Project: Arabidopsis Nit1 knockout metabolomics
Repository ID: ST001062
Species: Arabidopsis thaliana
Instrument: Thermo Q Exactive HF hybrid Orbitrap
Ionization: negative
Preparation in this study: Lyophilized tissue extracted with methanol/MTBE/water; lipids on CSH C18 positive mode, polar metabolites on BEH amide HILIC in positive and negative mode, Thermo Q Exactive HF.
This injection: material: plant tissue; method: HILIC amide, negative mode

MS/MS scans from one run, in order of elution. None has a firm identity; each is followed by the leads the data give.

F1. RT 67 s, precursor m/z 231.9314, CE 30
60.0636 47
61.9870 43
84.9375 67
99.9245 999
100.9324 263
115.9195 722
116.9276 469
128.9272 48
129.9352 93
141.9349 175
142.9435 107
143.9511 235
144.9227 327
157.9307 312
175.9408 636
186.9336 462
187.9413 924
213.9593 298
Reads as inorganic or metal-containing ion.

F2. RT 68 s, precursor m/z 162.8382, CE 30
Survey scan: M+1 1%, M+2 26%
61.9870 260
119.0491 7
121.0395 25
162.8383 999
Reads as inorganic or metal-containing ion. This scan alone may not settle the call.

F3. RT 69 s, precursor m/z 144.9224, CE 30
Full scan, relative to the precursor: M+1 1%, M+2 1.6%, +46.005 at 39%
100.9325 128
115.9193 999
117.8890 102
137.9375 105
Reads as inorganic or metal-containing ion.

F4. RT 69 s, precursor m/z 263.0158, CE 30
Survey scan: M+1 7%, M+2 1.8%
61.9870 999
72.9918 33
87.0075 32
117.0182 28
Reads as inorganic or metal-containing ion. This scan alone may not settle the call.

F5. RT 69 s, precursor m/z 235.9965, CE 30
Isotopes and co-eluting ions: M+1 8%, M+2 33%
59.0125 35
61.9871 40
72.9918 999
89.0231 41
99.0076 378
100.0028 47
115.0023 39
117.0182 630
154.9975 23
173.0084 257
Peaks explained: 117.0182 C4H5O4-, 99.0076 C4H3O3-, 72.9918 C2HO3-. Ion formula probably C7H7ClNO6-.

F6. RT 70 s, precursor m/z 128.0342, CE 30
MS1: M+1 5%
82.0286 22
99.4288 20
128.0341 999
Mass differences fit CH2O2 to 82.0286. The ion is C5H6NO3-. This scan alone may not settle the call.

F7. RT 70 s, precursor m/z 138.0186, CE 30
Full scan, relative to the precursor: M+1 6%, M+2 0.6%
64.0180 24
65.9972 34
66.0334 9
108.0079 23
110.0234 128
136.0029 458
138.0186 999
Mass differences fit CO to 110.0234. Ion C6H4NO3-, likely [M-H]- of C6H5NO3; structure open.

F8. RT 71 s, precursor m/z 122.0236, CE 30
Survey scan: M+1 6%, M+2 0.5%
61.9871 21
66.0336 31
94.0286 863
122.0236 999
Mass differences fit CO to 94.0286. Ion C6H4NO2-, likely [M-H]- of C6H5NO2; structure open.

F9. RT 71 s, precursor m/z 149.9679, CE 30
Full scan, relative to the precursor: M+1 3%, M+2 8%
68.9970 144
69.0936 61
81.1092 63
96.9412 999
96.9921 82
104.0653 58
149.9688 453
Ranked ion formulas (unconfirmed): C3H4NO2S2- 0.69. Top candidate: [M-H]- of C3H5NO2S2.

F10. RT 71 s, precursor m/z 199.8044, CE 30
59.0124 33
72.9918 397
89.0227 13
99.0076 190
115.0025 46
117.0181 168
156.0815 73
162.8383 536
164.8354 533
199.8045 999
Reads as inorganic or metal-containing ion. This scan alone may not settle the call.

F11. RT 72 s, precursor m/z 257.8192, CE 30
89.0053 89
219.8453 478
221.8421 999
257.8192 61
Reads as inorganic or metal-containing ion. This scan alone may not settle the call.

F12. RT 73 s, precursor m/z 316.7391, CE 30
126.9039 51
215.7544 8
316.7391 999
Reads as inorganic or metal-containing ion. This scan alone may not settle the call.

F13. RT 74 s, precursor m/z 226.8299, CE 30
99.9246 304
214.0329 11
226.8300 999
Reads as inorganic or metal-containing ion. This scan alone may not settle the call.

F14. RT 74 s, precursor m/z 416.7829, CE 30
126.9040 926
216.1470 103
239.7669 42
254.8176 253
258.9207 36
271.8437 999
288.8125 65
Reads as inorganic or metal-containing ion.

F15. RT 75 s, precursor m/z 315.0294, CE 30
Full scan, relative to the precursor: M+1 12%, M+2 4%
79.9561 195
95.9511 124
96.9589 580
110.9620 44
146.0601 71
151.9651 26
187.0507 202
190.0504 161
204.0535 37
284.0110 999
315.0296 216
Ion formula probably C11H11N2O7S-.

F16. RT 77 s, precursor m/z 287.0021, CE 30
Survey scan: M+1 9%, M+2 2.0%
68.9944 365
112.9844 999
[M+CF3COO]- of C6H6O6; best candidate, uncertain: Dehydroascorbic acid, O=C1OC(C(O)CO)C(=O)C1=O. This ion alone may not settle the call.
